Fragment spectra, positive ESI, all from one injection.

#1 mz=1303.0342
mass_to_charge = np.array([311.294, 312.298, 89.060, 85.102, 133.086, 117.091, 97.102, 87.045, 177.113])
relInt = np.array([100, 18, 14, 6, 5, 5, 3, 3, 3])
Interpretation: By mass alone: 89.060 C4H9O2+, 85.102 C6H13+. No formula scored well. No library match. Retention 374 s.

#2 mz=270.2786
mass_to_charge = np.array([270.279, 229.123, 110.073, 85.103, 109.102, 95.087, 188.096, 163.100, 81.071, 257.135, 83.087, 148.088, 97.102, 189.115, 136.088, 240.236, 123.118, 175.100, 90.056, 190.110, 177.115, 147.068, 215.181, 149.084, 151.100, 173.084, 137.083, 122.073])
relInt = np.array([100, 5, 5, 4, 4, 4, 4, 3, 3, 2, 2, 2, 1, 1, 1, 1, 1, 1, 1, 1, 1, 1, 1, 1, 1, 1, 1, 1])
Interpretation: Ion formula probably C17H36NO+. A better scan would help confirm this. Retention 353 s.

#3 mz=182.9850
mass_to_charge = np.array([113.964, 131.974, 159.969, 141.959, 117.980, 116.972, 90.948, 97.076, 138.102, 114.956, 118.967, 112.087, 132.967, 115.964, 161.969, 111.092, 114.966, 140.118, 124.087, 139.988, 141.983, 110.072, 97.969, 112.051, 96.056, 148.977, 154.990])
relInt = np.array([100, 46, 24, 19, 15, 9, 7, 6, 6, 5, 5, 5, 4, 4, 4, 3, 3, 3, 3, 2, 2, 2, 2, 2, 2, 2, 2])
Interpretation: Likely inorganic or metal-containing ion. Estimated probability 0.80. Retention 373 s.

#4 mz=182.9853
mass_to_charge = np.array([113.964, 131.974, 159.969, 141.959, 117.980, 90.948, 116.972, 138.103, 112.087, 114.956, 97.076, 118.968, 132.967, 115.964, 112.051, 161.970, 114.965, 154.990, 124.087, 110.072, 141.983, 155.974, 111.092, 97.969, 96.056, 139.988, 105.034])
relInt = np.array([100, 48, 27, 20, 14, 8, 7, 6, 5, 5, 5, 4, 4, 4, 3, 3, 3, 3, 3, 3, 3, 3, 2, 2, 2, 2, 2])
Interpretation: Likely inorganic or metal-containing ion. Estimated probability 0.80. Retention 360 s.

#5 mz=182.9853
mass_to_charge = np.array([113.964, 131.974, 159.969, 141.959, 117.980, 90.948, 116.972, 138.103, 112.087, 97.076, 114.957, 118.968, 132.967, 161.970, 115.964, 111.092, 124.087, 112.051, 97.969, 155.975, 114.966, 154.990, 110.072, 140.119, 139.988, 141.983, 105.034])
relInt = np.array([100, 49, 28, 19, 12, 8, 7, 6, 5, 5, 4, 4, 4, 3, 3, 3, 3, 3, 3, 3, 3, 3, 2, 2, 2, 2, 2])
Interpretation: Likely inorganic or metal-containing ion. Estimated probability 0.80. Retention 354 s.

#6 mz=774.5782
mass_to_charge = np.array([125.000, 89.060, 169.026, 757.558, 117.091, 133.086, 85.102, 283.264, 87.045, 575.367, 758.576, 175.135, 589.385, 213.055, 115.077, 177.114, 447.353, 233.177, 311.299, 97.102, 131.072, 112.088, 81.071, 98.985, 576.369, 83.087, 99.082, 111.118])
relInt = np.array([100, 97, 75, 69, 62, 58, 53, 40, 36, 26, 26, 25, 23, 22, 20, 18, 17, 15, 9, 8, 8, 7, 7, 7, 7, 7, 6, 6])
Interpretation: By mass alone: 131.072 C6H11O3+, 115.077 C6H11O2+, 111.118 C8H15+, 99.082 C6H11O+, 97.102 C7H13+, 89.060 C4H9O2+, 87.045 C4H7O2+, 85.102 C6H13+, 83.087 C6H11+, 81.071 C6H9+. No formula scored well. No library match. Retention 358 s.

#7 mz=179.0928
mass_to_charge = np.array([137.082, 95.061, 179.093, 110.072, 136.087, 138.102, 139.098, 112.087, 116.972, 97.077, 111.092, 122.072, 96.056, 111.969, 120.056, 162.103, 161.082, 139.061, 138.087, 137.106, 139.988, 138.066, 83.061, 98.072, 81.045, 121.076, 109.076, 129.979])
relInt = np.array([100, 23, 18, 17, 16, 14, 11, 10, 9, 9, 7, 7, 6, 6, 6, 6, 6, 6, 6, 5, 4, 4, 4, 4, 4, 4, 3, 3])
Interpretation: Likely formula C8H10N4O ([M+H]+, ion C8H11N4O+). Estimated probability 0.84. Retention 357 s.
Peaks: m/z 179.093 precursor | m/z 161.082 C8H9N4+ (loss of H2O) | m/z 139.061 C5H7N4O+ (loss of C3H4) | m/z 138.066 C6H8N3O+ (loss of C2H3N) | m/z 137.082 C6H9N4+ (loss of C2H2O) | m/z 136.087 C7H10N3+ (loss of HNCO) | m/z 122.072 C6H8N3+ (loss of C2H3NO) | m/z 120.056 C6H6N3+ (loss of C2H5NO) | m/z 112.087 C5H10N3+ (loss of C3HNO) | m/z 111.092 C6H11N2+ (loss of C2N2O) | m/z 110.072 C5H8N3+ (loss of C3H3NO) | m/z 98.072 C4H8N3+ (loss of C4H3NO) | m/z 97.077 C5H9N2+ (loss of C3H2N2O) | m/z 96.056 C4H6N3+ (loss of C4H5NO) | m/z 95.061 C5H7N2+ (loss of C3H4N2O) | m/z 83.061 C4H7N2+ (loss of C4H4N2O)

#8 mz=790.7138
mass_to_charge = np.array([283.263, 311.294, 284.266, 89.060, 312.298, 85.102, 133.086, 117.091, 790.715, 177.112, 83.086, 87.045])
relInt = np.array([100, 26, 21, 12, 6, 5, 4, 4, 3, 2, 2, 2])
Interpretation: By mass alone: 89.060 C4H9O2+, 85.102 C6H13+. No formula scored well. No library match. Retention 355 s.

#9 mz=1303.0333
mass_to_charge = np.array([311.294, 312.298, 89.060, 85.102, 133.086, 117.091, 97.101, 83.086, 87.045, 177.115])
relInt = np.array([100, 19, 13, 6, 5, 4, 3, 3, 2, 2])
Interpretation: By mass alone: 89.060 C4H9O2+, 85.102 C6H13+. No formula scored well. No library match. Retention 369 s.

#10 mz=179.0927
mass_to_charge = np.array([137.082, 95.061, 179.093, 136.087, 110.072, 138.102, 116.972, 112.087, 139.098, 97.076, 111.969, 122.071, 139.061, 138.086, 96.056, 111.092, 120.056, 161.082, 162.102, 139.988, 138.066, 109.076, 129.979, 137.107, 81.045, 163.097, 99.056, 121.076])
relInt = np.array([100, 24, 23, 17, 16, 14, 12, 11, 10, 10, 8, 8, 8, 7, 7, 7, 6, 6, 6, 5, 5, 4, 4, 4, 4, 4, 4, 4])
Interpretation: Likely formula C8H10N4O ([M+H]+, ion C8H11N4O+). Estimated probability 0.83. Retention 369 s.
Peaks: m/z 179.093 precursor | m/z 161.082 C8H9N4+ (loss of H2O) | m/z 139.061 C5H7N4O+ (loss of C3H4) | m/z 138.066 C6H8N3O+ (loss of C2H3N) | m/z 137.082 C6H9N4+ (loss of C2H2O) | m/z 136.087 C7H10N3+ (loss of HNCO) | m/z 122.071 C6H8N3+ (loss of C2H3NO) | m/z 120.056 C6H6N3+ (loss of C2H5NO) | m/z 112.087 C5H10N3+ (loss of C3HNO) | m/z 111.092 C6H11N2+ (loss of C2N2O) | m/z 110.072 C5H8N3+ (loss of C3H3NO) | m/z 109.076 C6H9N2+ (loss of C2H2N2O) | m/z 97.076 C5H9N2+ (loss of C3H2N2O) | m/z 96.056 C4H6N3+ (loss of C4H5NO) | m/z 95.061 C5H7N2+ (loss of C3H4N2O)

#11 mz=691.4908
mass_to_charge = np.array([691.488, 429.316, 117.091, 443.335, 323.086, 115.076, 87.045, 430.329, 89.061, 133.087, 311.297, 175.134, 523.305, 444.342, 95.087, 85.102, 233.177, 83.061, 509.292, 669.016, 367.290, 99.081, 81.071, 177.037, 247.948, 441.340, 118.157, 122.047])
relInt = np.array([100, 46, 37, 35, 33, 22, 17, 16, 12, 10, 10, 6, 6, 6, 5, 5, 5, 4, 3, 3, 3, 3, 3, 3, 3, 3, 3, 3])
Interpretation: By mass alone: 133.087 C6H13O3+, 99.081 C6H11O+, 95.087 C7H11+, 89.061 C4H9O2+, 87.045 C4H7O2+, 85.102 C6H13+, 83.061 C4H7N2+, 81.071 C6H9+. No formula scored well. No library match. Retention 371 s.

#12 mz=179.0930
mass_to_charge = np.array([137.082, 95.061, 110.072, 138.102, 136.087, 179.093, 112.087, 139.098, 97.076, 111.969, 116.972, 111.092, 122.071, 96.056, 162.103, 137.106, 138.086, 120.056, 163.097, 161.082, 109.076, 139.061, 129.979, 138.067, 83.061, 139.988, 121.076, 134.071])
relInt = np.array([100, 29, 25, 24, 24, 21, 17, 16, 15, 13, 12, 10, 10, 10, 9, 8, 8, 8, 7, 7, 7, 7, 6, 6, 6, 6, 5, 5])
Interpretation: Likely formula C8H10N4O ([M+H]+, ion C8H11N4O+). Estimated probability 0.83. Retention 363 s.
Peaks: m/z 179.093 precursor | m/z 161.082 C8H9N4+ (loss of H2O) | m/z 139.061 C5H7N4O+ (loss of C3H4) | m/z 138.067 C6H8N3O+ (loss of C2H3N) | m/z 137.082 C6H9N4+ (loss of C2H2O) | m/z 136.087 C7H10N3+ (loss of HNCO) | m/z 134.071 C7H8N3+ (loss of CH3NO) | m/z 122.071 C6H8N3+ (loss of C2H3NO) | m/z 121.076 C7H9N2+ (loss of CH2N2O) | m/z 120.056 C6H6N3+ (loss of C2H5NO) | m/z 112.087 C5H10N3+ (loss of C3HNO) | m/z 111.092 C6H11N2+ (loss of C2N2O) | m/z 110.072 C5H8N3+ (loss of C3H3NO) | m/z 109.076 C6H9N2+ (loss of C2H2N2O) | m/z 97.076 C5H9N2+ (loss of C3H2N2O) | m/z 96.056 C4H6N3+ (loss of C4H5NO) | m/z 95.061 C5H7N2+ (loss of C3H4N2O) | m/z 83.061 C4H7N2+ (loss of C4H4N2O)

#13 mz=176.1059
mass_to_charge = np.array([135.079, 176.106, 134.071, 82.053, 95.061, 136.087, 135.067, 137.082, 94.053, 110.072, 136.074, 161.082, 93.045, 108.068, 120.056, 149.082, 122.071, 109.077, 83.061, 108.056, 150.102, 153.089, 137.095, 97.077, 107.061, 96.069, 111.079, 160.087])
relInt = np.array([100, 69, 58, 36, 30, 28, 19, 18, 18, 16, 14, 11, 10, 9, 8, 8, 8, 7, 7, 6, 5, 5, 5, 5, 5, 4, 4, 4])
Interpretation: By mass alone: 134.071 C7H8N3+, 109.077 C6H9N2+. No formula scored well. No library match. Retention 366 s.

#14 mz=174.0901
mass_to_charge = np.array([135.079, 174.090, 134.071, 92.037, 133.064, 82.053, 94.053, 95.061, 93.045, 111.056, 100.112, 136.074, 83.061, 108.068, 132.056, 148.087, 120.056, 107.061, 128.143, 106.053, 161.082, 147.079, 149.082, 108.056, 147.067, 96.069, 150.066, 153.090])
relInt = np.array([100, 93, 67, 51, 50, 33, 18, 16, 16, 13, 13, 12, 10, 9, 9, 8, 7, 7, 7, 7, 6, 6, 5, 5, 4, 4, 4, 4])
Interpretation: No formula scored well. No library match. Retention 360 s.

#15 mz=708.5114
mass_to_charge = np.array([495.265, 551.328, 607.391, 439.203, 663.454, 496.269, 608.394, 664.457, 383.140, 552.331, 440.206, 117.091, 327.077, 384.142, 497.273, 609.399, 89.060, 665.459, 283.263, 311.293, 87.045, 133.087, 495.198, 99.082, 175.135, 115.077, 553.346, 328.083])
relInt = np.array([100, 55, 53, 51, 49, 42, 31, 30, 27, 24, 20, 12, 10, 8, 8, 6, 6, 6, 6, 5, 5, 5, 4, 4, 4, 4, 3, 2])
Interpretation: Losses from the precursor: C2H7N to 663.454. By mass alone: 89.060 C4H9O2+, 87.045 C4H7O2+. No formula scored well. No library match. Retention 368 s.

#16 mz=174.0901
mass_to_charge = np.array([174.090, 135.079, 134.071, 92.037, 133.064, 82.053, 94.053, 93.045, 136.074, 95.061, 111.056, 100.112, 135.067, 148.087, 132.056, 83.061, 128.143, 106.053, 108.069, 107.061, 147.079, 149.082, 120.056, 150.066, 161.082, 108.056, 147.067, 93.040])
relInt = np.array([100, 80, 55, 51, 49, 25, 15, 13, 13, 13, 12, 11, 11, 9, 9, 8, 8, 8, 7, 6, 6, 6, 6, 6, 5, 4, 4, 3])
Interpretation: No formula scored well. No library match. Retention 352 s.

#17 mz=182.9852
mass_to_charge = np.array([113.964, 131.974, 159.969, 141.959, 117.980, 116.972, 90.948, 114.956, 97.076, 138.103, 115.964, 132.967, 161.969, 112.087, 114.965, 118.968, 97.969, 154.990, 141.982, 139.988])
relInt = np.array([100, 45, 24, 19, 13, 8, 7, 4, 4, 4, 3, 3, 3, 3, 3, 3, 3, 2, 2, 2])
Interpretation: Likely inorganic or metal-containing ion. Estimated probability 0.80. Retention 366 s.

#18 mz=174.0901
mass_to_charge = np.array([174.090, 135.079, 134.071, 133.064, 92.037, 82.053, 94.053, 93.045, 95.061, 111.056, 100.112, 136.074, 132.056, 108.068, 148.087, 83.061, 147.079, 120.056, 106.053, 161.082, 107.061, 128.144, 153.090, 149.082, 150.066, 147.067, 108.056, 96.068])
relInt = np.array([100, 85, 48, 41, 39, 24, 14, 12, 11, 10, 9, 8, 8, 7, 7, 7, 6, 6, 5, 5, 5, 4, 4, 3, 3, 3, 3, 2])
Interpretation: No formula scored well. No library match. Retention 368 s.

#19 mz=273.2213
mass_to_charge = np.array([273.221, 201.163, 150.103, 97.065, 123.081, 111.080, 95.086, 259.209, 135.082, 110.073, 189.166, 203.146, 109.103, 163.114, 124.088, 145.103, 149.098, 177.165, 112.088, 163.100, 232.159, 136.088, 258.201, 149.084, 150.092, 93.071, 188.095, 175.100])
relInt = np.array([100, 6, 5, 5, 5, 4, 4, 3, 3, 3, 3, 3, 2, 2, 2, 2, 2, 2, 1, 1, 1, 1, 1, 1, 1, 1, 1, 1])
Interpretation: Likely formula C19H28O ([M+H]+, ion C19H29O+). Estimated probability 0.83. Retention 354 s.
Peaks: m/z 273.221 precursor | m/z 201.163 C15H21+ (loss of C4H8O) | m/z 177.165 C13H21+ (loss of C6H8O) | m/z 145.103 C11H13+ (loss of C8H16O) | m/z 123.081 C8H11O+ (loss of C11H18) | m/z 111.080 C7H11O+ (loss of C12H18) | m/z 97.065 C6H9O+ (loss of C13H20) | m/z 95.086 C7H11+ (loss of C12H18O) | m/z 93.071 C7H9+ (loss of C12H20O)

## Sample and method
Listed for the study as a whole: Homo sapiens, environmental samples
Instrument: Orbitrap (Q-Exactive)
Preparation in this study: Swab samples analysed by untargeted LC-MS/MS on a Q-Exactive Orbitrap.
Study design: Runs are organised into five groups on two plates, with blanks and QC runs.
Run details: material: swab
Repository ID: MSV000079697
